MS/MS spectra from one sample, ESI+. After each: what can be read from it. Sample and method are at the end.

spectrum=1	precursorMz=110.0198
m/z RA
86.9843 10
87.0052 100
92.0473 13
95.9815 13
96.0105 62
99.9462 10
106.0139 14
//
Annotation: Reads as magnesium adduct ion (MgC2H7O2Na+). This scan alone may not settle the call. (p = 0.80). Retention 3.2 min.

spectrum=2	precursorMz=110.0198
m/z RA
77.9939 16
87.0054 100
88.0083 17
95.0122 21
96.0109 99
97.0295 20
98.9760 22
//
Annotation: Reads as magnesium adduct ion (MgC2H7O2Na+). This scan alone may not settle the call. (p = 0.80). Retention 3.1 min.

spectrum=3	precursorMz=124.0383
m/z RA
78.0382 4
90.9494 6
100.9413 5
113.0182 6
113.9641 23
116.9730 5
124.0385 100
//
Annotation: Best ion formula, uncertain: C6H6NO2+. This scan alone may not settle the call. Retention 3.1 min.

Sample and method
Acquired on: maXis
Run type: blank
Project: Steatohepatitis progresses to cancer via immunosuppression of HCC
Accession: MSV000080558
